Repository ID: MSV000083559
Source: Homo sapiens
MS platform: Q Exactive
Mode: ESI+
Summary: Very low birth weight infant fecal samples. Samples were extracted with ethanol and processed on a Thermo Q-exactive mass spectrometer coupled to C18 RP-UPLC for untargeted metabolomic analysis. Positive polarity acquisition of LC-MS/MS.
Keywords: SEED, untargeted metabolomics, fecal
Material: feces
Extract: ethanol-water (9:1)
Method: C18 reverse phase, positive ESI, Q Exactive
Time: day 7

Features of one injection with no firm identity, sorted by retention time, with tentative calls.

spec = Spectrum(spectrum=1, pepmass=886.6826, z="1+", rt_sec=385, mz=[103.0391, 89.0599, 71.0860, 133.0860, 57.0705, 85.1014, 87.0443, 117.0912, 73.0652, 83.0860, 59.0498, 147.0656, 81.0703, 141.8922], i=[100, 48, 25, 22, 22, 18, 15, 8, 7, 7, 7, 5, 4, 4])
Low-mass fragments fit 117.0912 C6H13O2+, 103.0391 C4H7O3+, 89.0599 C4H9O2+, 87.0443 C4H7O2+, 85.1014 C6H13+, 83.0860 C6H11+, 73.0652 C4H9O+, 71.0860 C5H11+, 59.0498 C3H7O+, 57.0705 C4H9+.

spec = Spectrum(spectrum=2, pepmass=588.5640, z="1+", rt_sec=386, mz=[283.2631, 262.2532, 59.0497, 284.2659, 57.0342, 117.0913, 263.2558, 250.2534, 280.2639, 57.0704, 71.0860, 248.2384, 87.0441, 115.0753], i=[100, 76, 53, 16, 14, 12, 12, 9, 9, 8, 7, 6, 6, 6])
Low-mass fragments fit 117.0913 C6H13O2+, 87.0441 C4H7O2+, 71.0860 C5H11+, 59.0497 C3H7O+, 57.0704 C4H9+, 57.0342 C3H5O+.

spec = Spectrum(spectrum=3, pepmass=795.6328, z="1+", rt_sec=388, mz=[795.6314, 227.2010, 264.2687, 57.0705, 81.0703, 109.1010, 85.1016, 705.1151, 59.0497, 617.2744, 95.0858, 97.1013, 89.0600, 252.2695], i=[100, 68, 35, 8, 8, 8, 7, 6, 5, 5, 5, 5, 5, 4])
Low-mass fragments fit 109.1010 C8H13+, 97.1013 C7H13+, 95.0858 C7H11+, 89.0600 C4H9O2+, 85.1016 C6H13+, 81.0703 C6H9+, 59.0497 C3H7O+, 57.0705 C4H9+.

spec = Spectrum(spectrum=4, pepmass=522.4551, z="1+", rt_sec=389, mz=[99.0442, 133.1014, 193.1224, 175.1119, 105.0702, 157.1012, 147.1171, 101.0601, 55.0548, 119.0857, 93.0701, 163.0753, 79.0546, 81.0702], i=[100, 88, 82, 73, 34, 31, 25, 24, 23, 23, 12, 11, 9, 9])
Low-mass fragments fit 157.1012 C12H13+, 147.1171 C11H15+, 133.1014 C10H13+, 119.0857 C9H11+, 105.0702 C8H9+, 101.0601 C5H9O2+, 99.0442 C5H7O2+, 93.0701 C7H9+, 81.0702 C6H9+, 79.0546 C6H7+, 55.0548 C4H7+.

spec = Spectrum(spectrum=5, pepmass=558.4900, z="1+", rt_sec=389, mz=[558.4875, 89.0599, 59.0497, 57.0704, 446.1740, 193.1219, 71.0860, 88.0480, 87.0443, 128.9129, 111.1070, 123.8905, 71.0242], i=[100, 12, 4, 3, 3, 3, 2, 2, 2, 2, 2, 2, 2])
Tentative formulas, best first: C36H64NO3+, score 0.61. If right, neutral C36H63NO3, [M+H]+. Assuming C36H64NO3+: fragment formulas: 193.1219 C12H17O2+, 87.0443 C4H7O2+, 71.0860 C5H11+, 59.0497 C3H7O+, 57.0704 C4H9+.

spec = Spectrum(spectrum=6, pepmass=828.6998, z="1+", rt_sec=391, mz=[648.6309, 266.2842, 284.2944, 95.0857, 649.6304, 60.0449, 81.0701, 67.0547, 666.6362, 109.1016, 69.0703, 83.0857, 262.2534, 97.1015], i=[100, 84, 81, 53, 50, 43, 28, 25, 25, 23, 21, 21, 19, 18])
Low-mass fragments fit 109.1016 C8H13+, 97.1015 C7H13+, 95.0857 C7H11+, 83.0857 C6H11+, 81.0701 C6H9+, 69.0703 C5H9+, 67.0547 C5H7+, 60.0449 C2H6NO+.

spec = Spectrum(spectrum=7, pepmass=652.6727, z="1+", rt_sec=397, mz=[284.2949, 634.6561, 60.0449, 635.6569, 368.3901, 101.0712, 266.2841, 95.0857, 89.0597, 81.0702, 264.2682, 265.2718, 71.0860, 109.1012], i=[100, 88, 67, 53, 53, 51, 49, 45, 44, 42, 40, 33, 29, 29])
Low-mass fragments fit 109.1012 C8H13+, 101.0712 C4H9N2O+, 95.0857 C7H11+, 89.0597 C4H9O2+, 81.0702 C6H9+, 71.0860 C5H11+, 60.0449 C2H6NO+.

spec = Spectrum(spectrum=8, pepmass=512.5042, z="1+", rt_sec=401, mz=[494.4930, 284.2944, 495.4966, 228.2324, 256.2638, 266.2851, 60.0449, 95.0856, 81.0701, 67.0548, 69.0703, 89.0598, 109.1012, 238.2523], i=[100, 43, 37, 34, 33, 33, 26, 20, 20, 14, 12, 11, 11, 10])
A weak lead: Cer 32:0;O2, C32H65NO3, [M+H]+. Estimated probability 0.61.
Peak assignments: 494.4930 C32H64NO2+ (loss of H2O); 284.2944 C18H38NO+; 266.2851 C18H36N+; 256.2638 C16H34NO+; 238.2523 C16H32N+; 228.2324 C14H30NO+; 109.1012 C8H13+; 95.0856 C7H11+; 81.0701 C6H9+; 69.0703 C5H9+; 67.0548 C5H7+; 60.0449 C2H6NO+

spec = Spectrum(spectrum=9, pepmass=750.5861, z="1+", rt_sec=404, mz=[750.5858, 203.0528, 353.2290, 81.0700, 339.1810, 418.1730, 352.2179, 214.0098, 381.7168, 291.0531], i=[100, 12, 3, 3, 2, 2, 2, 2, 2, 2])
Likely formula C42H81NO8 ([M+Na]+, ion C42H81NNaO8+). Likely class: Sphingolipids. Estimated probability 0.72.
Peak assignments: 750.5858 C42H81NNaO8+ (precursor); 353.2290 C18H34NaO5+; 339.1810 C18H27O6+; 203.0528 C6H12NaO6+; 81.0700 C6H9+

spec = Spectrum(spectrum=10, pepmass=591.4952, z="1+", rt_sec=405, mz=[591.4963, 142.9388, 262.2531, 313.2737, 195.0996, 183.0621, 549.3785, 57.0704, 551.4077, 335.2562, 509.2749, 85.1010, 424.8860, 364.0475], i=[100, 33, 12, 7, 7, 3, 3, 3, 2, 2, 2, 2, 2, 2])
Tentative composition C35H68NaO5+. Another ion of the same compound would help confirm this.

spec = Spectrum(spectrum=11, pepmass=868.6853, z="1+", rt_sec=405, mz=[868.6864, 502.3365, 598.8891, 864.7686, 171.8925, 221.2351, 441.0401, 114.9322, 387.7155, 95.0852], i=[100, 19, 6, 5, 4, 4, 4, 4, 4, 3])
Composition C48H95NNaO10+; not identified further. Another ion of the same compound would help confirm this.

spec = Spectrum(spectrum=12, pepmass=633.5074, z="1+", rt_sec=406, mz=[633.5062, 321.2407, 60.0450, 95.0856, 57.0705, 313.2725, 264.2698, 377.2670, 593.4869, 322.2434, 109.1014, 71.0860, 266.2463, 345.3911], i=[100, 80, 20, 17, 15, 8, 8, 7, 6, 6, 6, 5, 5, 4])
Tentative composition C37H70NaO6+. Estimated probability 0.61.
Peak assignments: 633.5062 C37H70NaO6+ (precursor); 377.2670 C21H38NaO4+; 321.2407 C18H34NaO3+; 109.1014 C8H13+; 95.0856 C7H11+; 71.0860 C5H11+; 57.0705 C4H9+

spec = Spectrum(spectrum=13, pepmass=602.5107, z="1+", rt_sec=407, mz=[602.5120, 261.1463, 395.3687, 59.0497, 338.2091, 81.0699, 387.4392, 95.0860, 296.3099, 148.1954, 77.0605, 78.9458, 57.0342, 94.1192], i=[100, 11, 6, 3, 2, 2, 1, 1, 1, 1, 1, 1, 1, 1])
Probably Cer 36:2;O3, C36H69NO4, as [M+Na]+. Another ion of the same compound would help confirm this. Estimated probability 0.73.
Peak assignments: 602.5120 C36H69NNaO4+ (precursor); 261.1463 C14H22NaO3+; 95.0860 C7H11+; 81.0699 C6H9+; 77.0605 C3H9O2+; 59.0497 C3H7O+; 57.0342 C3H5O+

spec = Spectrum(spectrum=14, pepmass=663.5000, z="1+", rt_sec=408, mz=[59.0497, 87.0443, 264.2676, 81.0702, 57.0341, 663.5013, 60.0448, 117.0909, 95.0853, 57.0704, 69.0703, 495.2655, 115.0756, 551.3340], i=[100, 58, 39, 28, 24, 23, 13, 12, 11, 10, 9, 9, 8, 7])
Low-mass fragments fit 115.0756 C6H11O2+, 95.0853 C7H11+, 87.0443 C4H7O2+, 81.0702 C6H9+, 69.0703 C5H9+, 60.0448 C2H6NO+, 59.0497 C3H7O+, 57.0704 C4H9+, 57.0341 C3H5O+.

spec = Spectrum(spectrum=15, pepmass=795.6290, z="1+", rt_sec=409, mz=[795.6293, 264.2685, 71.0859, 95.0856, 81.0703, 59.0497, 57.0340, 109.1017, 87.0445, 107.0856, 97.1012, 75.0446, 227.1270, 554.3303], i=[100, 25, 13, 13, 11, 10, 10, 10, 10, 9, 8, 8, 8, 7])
Low-mass fragments fit 109.1017 C8H13+, 107.0856 C8H11+, 97.1012 C7H13+, 95.0856 C7H11+, 87.0445 C4H7O2+, 81.0703 C6H9+, 75.0446 C3H7O2+, 71.0859 C5H11+, 59.0497 C3H7O+, 57.0340 C3H5O+.
